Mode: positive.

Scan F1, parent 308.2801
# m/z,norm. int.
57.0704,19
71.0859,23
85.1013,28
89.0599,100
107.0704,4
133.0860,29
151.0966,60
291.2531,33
[M+NH4]+ of C16H34O4; a weak lead is 2-[2-(2-decoxyethoxy)ethoxy]ethanol, CCCCCCCCCCOCCOCCOCCO or something close to it. Likely class: Organooxygen compounds. Retention 11.8 min.
Structure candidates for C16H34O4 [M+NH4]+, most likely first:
0.55 2-[2-(2-decoxyethoxy)ethoxy]ethanol, CCCCCCCCCCOCCOCCOCCO
0.11 2-[2-[2-(8-methylnonoxy)ethoxy]ethoxy]ethanol, CC(C)CCCCCCCOCCOCCOCCO
0.34 something else
Annotated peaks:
57.0704: C4H9+
71.0859: C5H11+
85.1013: C6H13+
107.0704: C4H11O3+
151.0966: C6H15O4+
291.2531: C16H35O4+

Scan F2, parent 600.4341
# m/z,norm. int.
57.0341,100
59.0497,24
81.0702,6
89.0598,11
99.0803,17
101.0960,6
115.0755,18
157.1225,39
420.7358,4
Likely formula C29H58O11 ([M+NH4]+, ion C29H62NO11+). Retention 10.6 min.
Annotated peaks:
57.0341: C3H5O+
59.0497: C3H7O+
81.0702: C6H9+
89.0598: C4H9O2+
99.0803: C6H11O+
101.0960: C6H13O+
115.0755: C6H11O2+
157.1225: C9H17O2+

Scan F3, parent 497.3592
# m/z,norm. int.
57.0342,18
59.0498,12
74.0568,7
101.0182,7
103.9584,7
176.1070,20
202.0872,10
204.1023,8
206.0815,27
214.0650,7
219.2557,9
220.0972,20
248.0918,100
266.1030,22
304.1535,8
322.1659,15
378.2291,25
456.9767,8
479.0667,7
Small ions: 59.0498 C3H7O+, 57.0342 C3H5O+. Formula: undetermined. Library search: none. Retention 12.3 min.

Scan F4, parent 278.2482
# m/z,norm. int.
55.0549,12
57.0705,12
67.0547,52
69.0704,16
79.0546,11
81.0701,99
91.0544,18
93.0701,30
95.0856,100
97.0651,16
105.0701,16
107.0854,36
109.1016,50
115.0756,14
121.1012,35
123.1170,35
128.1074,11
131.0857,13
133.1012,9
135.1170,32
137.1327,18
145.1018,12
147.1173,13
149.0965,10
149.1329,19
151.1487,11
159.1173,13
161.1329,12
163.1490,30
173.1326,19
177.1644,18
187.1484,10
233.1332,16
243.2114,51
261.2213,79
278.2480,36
Probably FA 18:3 amide, C18H31NO, as [M+H]+. Retention 11.3 min.
Annotated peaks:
55.0549: C4H7+
57.0705: C4H9+
67.0547: C5H7+
69.0704: C5H9+
79.0546: C6H7+
81.0701: C6H9+
91.0544: C7H7+
93.0701: C7H9+
95.0856: C7H11+
97.0651: C6H9O+
105.0701: C8H9+
107.0854: C8H11+
109.1016: C8H13+
121.1012: C9H13+
123.1170: C9H15+
128.1074: C7H14NO+
131.0857: C10H11+
133.1012: C10H13+
135.1170: C10H15+
137.1327: C10H17+
145.1018: C11H13+
147.1173: C11H15+
149.0965: C10H13O+
149.1329: C11H17+
151.1487: C11H19+
161.1329: C12H17+
163.1490: C12H19+
177.1644: C13H21+
243.2114: C18H27+
261.2213: C18H29O+
278.2480: C18H32NO+ (precursor)

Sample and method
Source given for the study: 818|Bacteroides thetaiotaomicron
Instrument: Q Exactive
Extract: C18 SPE, methanol-water (1:1)
Time: 0 h
Treatment: Buns extract
Medium: PSB
Method: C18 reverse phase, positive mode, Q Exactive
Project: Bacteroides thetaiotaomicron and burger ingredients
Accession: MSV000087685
